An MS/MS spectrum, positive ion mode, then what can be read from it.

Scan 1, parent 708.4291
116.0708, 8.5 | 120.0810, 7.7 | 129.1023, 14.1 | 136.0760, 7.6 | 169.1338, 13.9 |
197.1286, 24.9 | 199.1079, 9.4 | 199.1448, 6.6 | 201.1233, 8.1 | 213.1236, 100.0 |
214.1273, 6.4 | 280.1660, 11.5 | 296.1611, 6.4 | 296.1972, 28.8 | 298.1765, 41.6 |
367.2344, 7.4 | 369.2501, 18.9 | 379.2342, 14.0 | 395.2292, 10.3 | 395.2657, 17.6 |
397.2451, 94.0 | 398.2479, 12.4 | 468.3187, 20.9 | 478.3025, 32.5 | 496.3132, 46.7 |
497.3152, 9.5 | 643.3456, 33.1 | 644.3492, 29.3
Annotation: Assigned ions: 496.3132 C24H42N5O6+, 298.1765 C14H24N3O4+, 296.1972 C15H26N3O3+, 213.1236 C10H17N2O3+, 197.1286 C10H17N2O2+, 169.1338 C9H17N2O+. Tentatively CC(C)C(NC(=O)C(NC(=O)C1CCCN1C(=O)C(N)C(C)O)C(C)C)C(=O)NC(C(=O)N1CCCC1C(=O)N1CCCC1C(=O)O)C(C)C or a related isomer (C34H57N7O9, [M+H]+). Likely class: Polypeptides. Elutes at 179 s.

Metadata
Instrument: Q Exactive
Method: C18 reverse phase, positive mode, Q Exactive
Extract: methanol-water (1:1)
Run type: medium control
Project: Populus trees 153 microbial isolates
Tags: Populus tree, Plant-microbiome
